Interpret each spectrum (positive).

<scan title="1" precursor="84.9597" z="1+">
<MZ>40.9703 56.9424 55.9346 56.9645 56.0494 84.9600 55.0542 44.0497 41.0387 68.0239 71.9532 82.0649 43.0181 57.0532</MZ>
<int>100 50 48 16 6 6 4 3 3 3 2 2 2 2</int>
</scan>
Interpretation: Likely inorganic or metal-containing ion. Confidence 0.80.

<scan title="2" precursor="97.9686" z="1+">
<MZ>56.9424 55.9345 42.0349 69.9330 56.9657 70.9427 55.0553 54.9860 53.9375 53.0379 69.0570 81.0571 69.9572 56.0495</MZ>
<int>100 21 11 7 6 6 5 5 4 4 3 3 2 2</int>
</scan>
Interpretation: Likely inorganic or metal-containing ion. Confidence 0.80.

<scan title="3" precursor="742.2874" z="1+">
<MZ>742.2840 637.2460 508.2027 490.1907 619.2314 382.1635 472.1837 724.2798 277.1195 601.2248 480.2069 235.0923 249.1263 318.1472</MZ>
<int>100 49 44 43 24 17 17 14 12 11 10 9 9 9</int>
<annotation>"C30H44N7O15+ (precursor)" "C27H37N6O12+ (loss of C3H7NO3)" "" "C21H32NO12+" "" "C22H24NO5+" "" "C30H42N7O14+ (loss of H2O)" "C15H13N6+" "" "" "C8H15N2O6+" "C18H17O+" "C19H18N4O+•"</annotation>
</scan>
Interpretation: Ion formula probably C30H44N7O15+. Confidence 0.58.

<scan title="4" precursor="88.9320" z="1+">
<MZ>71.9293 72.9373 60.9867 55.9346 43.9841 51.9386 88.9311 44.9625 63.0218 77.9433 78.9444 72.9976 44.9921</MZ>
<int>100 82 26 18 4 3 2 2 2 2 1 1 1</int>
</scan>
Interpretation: Likely inorganic or metal-containing ion. Confidence 0.80.

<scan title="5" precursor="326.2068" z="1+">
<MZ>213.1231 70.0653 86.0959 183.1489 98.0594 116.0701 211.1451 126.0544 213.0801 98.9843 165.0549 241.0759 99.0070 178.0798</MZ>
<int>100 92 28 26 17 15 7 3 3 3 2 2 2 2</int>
<annotation>"C10H17N2O3+ (loss of C6H11NO)" "C4H8N+" "C5H12N+" "C10H19N2O+ (loss of C6H9NO3)" "C5H8NO+" "C5H10NO2+" "" "" "" "" "" "" "" ""</annotation>
</scan>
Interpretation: [M+H]+ of C16H27N3O4; a weak lead is Ile-Pro-Pro, CCC(C)C(N)C(=O)N1CCCC1C(=O)N1CCCC1C(=O)O or something close to it. Likely class: Polypeptides. Confidence 0.56.
Candidates for C16H27N3O4 [M+H]+, with the chance of each: Ile-Pro-Pro, CCC(C)C(N)C(=O)N1CCCC1C(=O)N1CCCC1C(=O)O (0.56); Leu-Pro-Pro, CC(C)CC(N)C(=O)N1CCCC1C(=O)N1CCCC1C(=O)O (0.13); not listed (0.31)

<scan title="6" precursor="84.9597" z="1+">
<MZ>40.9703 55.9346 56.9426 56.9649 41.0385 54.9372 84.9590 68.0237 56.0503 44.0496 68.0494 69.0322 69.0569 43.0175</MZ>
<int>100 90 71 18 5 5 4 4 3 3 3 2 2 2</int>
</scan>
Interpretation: Likely inorganic or metal-containing ion. Confidence 0.80.

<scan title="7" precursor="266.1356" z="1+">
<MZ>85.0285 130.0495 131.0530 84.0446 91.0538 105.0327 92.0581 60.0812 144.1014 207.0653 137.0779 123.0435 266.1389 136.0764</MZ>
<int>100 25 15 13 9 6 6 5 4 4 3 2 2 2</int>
<annotation>"C4H5O2+ (loss of C10H15NO2)" "C5H8NO3+ (loss of C9H12O)" "" "C4H6NO+ (loss of C10H14O3)" "C7H7+ (loss of C7H13NO4)" "C7H5O+ (loss of C7H15NO3)" "" "C3H10N+" "" "" "" "" "C14H20NO4+ (precursor)" ""</annotation>
</scan>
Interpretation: Ion formula probably C14H20NO4+. Confidence 0.77.

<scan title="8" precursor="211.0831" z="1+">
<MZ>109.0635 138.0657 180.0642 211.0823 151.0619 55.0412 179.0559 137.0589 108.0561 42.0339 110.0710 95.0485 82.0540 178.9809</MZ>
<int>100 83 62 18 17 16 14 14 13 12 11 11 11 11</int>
<annotation>"C5H7N3+•" "C6H8N3O+ (loss of C2H3NO2)" "C7H8N4O2+•" "C8H11N4O3+ (precursor)" "C6H7N4O+ (loss of C2H4O2)" "" "C7H7N4O2+ (loss of CH4O)" "" "C5H6N3+ (loss of C3H5NO3)" "C2H4N+ (loss of C6H7N3O3)" "C5H8N3+ (loss of C3H3NO3)" "C6H7O+ (loss of C2H4N4O2)" "" ""</annotation>
</scan>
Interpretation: Ion C8H11N4O3+, likely [M+H]+ of C8H10N4O3; structure open. The call may need more than this one scan. Confidence 0.70.
Candidates for C8H10N4O3 [M+H]+, with the chance of each: COn1c(=O)c2c(ncn2C)n(C)c1=O (in silico) (0.12); 1-methoxy-3,8-dimethyl-7H-purine-2,6-dione, COn1c(=O)c2[nH]c(C)nc2n(C)c1=O (0.03); 6-methoxy-1,4-dimethylpyrazolo[4,5-d]pyrimidine-5,7-dione, COn1c(=O)c2c(cnn2C)n(C)c1=O (0.03); not listed (0.82)

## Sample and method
Organism: Homo sapiens
Instrument: 6545 Q-TOF LC/MS
Study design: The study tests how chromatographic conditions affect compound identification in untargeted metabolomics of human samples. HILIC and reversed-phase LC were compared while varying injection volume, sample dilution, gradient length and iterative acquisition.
Dose: 20 uL injection
Title: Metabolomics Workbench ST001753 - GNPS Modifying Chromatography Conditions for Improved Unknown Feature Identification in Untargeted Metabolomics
